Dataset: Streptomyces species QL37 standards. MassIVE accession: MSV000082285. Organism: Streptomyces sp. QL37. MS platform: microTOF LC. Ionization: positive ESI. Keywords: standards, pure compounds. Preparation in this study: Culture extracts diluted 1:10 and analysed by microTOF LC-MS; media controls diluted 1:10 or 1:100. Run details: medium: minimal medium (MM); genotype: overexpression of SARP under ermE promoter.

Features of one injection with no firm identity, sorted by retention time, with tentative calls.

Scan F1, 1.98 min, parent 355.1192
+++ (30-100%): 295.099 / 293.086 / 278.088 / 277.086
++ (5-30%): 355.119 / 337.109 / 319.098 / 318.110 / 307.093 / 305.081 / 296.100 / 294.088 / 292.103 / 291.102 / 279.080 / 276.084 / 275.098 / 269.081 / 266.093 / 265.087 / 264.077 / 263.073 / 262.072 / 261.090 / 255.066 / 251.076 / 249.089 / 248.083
C20H19O6+; most likely C20H18O6 as [M+H]+. No structure assigned. Confidence 0.83.
Peak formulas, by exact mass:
  249.089 C17H13O2+
  255.066 C15H11O4+
  261.090 C18H13O2+
  263.073 C17H11O3+
  265.087 C17H13O3+
  269.081 C16H13O4+
  277.086 C18H13O3+
  295.099 C18H15O4+
  305.081 C19H13O4+
  307.093 C19H15O4+
  319.098 C20H15O4+
  337.109 C20H17O5+
  355.119 precursor
Candidates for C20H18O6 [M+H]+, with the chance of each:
  Viridiol, COC1C(O)c2coc3c2C(C)(c2ccc4c(c2C3=O)CCC4=O)C1O, p=0.26
  COc1cccc2c1C(=O)c1ccc3c(c1C2=O)C(O)CC(C)(O)C3O, p=0.06
  other, p=0.68

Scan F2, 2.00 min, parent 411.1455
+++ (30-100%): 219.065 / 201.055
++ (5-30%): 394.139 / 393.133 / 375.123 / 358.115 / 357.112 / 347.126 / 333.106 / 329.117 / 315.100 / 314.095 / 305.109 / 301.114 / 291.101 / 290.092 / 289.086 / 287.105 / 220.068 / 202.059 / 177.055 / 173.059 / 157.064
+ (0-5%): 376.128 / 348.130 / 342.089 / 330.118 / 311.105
C23H23O7+; most likely C23H22O7 as [M+H]+. No structure assigned. Confidence 0.72.
Peak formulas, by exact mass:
  157.064 C11H9O+
  173.059 C11H9O2+
  177.055 C10H9O3+
  201.055 C12H9O3+
  219.065 C12H11O4+
  287.105 C20H15O2+
  289.086 C19H13O3+
  311.105 C22H15O2+
  315.100 C21H15O3+
  329.117 C22H17O3+
  347.126 C22H19O4+
  357.112 C23H17O4+
  375.123 C23H19O5+
  393.133 C23H21O6+

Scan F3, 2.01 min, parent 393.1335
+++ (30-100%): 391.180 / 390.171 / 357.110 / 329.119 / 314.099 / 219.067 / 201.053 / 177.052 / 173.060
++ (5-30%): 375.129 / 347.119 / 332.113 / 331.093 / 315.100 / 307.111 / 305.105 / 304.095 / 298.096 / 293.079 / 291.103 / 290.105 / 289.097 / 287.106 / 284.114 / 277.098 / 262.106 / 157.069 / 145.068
Ion formula probably C23H21O6+. Another ion of the same compound would help confirm this. Confidence 0.66.
Peak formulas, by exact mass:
  173.060 C11H9O2+
  201.053 C12H9O3+
  219.067 C12H11O4+
  277.098 C22H13+
  287.106 C20H15O2+
  293.079 C18H13O4+
  305.105 C16H17O6+
  315.100 C21H15O3+
  329.119 C22H17O3+
  331.093 C21H15O4+
  357.110 C23H17O4+

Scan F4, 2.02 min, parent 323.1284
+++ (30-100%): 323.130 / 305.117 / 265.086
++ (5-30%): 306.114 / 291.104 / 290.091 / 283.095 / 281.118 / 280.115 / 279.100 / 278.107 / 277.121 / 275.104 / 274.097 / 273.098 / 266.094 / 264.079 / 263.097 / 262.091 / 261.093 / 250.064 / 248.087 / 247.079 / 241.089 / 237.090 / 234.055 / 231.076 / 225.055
Ion formula probably C20H19O4+. Confidence 0.75.
Peak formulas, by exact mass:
  225.055 C14H9O3+
  237.090 C16H13O2+
  261.093 C18H13O2+
  265.086 C17H13O3+
  275.104 C19H15O2+
  277.121 C19H17O2+
  279.100 C18H15O3+
  281.118 C18H17O3+
  283.095 C17H15O4+
  305.117 C20H17O3+
  323.130 precursor

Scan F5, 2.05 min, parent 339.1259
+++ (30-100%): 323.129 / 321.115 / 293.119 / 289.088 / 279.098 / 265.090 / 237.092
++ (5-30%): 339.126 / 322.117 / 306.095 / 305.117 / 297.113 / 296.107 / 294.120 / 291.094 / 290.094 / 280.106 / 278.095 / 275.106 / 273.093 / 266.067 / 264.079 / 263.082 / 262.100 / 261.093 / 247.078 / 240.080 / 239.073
C20H19O5+; most likely C20H18O5 as [M+H]+. No structure assigned. Confidence 0.80.
Peak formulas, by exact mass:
  237.092 C16H13O2+
  239.073 C15H11O3+
  247.078 C17H11O2+
  261.093 C18H13O2+
  273.093 C19H13O2+
  275.106 C19H15O2+
  289.088 C19H13O3+
  293.119 C19H17O3+
  297.113 C18H17O4+
  321.115 C20H17O4+
  339.126 precursor
Candidates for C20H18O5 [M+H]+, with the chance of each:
  COc1cccc2c1C1Oc3ccc4c(c3C2O1)C(=O)CC(C)(O)C4, p=0.04
  12-deoxo-12-hydroxy-8-O-methyltetrangomycin, COc1cccc2c1C(=O)c1ccc3c(c1C2O)C(=O)CC(C)(O)C3, p=0.03
  Donghaecyclinone A, COc1cccc2c1C1Oc3ccc4c(c3C2O1)C(=O)CC(C)C4O, p=0.03
  other, p=0.90

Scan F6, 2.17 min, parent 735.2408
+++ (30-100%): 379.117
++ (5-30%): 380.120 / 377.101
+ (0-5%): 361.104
Tentative formulas, best first: C31H43O20+ 0.26.

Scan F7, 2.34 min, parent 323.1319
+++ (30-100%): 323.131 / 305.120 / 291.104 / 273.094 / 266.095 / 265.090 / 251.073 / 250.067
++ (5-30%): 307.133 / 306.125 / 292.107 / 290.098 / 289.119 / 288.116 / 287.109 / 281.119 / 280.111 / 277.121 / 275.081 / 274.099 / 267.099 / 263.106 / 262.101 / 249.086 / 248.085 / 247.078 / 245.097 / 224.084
Ion formula C20H19O4+; adduct and structure open.

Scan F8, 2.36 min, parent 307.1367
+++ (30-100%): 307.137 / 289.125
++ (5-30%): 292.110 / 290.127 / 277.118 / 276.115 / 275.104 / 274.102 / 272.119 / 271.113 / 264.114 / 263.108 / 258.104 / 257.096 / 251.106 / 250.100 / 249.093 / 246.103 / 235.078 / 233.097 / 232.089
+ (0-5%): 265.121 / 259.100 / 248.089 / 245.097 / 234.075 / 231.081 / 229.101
Mass differences fit H2O to 289.125, 2 H2O to 271.113. Tentative formulas, best first: C20H19O3+ 0.82. If C20H19O3+: assigned ions: 289.125 C20H17O2+, 271.113 C20H15O+, 265.121 C18H17O2+, 263.108 C18H15O2+, 257.096 C19H13O+, 249.093 C17H13O2+, 245.097 C18H13O+, 235.078 C16H11O2+, 233.097 C17H13O+, 231.081 C17H11O+, 229.101 C18H13+.

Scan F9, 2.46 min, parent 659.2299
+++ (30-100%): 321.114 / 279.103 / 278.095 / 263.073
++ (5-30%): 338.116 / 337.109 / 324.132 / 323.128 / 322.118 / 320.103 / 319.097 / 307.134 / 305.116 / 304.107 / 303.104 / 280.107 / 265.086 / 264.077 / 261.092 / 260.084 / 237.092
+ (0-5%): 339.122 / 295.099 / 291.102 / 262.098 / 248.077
Tentative formulas, best first: C40H35O9+ 0.12.

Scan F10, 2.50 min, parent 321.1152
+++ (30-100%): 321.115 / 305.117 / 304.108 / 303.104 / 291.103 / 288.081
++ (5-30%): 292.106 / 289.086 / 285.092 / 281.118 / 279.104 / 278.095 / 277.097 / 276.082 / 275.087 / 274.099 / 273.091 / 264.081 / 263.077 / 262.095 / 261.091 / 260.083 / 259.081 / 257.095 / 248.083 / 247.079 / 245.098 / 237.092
Ion formula probably C20H17O4+. Confidence 0.63.
Peak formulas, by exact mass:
  237.092 C16H13O2+
  245.098 C18H13O+
  257.095 C19H13O+
  261.091 C18H13O2+
  273.091 C19H13O2+
  279.104 C18H15O3+
  285.092 C20H13O2+
  289.086 C19H13O3+
  303.104 C20H15O3+
  321.115 precursor

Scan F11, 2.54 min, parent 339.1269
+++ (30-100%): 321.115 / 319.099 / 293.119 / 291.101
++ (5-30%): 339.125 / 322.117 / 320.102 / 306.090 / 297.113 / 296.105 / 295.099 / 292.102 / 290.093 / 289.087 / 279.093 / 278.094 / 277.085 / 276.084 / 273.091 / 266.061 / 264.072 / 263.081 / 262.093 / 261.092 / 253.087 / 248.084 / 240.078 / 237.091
C20H19O5+; most likely C20H18O5 as [M+H]+. No structure assigned. Confidence 0.84.
Peak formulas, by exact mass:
  237.091 C16H13O2+
  253.087 C16H13O3+
  261.092 C18H13O2+
  273.091 C19H13O2+
  277.085 C18H13O3+
  289.087 C19H13O3+
  293.119 C19H17O3+
  295.099 C18H15O4+
  297.113 C18H17O4+
  321.115 C20H17O4+
  339.125 precursor

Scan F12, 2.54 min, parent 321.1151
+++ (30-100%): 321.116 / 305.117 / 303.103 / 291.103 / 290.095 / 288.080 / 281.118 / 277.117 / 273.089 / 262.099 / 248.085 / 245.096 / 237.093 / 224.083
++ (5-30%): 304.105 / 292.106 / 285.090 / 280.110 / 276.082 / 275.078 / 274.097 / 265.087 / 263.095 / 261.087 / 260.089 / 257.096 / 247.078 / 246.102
Ion formula probably C20H17O4+. Confidence 0.63.
Peak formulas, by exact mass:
  237.093 C16H13O2+
  245.096 C18H13O+
  257.096 C19H13O+
  265.087 C17H13O3+
  273.089 C19H13O2+
  285.090 C20H13O2+
  303.103 C20H15O3+
  321.116 precursor

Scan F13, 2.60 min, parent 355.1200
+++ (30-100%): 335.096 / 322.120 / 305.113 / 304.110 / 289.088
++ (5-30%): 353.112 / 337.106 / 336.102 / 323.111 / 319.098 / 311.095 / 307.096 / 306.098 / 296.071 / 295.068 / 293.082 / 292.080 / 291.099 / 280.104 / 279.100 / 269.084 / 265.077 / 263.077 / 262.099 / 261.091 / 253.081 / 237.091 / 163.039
Ion formula probably C20H19O6+.

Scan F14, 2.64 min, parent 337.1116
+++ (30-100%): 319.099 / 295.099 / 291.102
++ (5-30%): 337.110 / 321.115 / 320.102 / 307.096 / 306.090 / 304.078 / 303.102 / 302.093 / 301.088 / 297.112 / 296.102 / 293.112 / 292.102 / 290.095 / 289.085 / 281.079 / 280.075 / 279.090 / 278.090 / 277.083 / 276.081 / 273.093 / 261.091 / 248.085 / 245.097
[M+H]+ of C20H16O5, probably COc1cccc2c1C(=O)c1ccc3c(c1C2=O)C(=O)CC(C)(O)C3. Confidence 0.82.
Peak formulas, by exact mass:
  245.097 C18H13O+
  261.091 C18H13O2+
  273.093 C19H13O2+
  277.083 C18H13O3+
  289.085 C19H13O3+
  295.099 C18H15O4+
  301.088 C20H13O3+
  307.096 C19H15O4+
  319.099 C20H15O4+
  337.110 precursor
Candidates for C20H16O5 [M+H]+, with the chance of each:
  COc1cccc2c1C(=O)c1ccc3c(c1C2=O)C(=O)CC(C)(O)C3, p=0.82
  other, p=0.18

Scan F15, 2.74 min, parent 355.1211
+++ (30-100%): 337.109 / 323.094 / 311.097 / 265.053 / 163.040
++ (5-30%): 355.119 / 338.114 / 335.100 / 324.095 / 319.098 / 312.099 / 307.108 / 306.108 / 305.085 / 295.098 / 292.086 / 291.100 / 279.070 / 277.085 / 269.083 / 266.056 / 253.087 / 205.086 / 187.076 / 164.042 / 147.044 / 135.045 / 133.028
C20H19O6+; most likely C20H18O6 as [M+H]+. No structure assigned. Confidence 0.79.
Peak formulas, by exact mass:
  133.028 C8H5O2+
  135.045 C8H7O2+
  147.044 C9H7O2+
  163.040 C9H7O3+
  187.076 C12H11O2+
  205.086 C12H13O3+
  253.087 C16H13O3+
  269.083 C16H13O4+
  277.085 C18H13O3+
  295.098 C18H15O4+
  319.098 C20H15O4+
  323.094 C19H15O5+
  337.109 C20H17O5+
  355.119 precursor
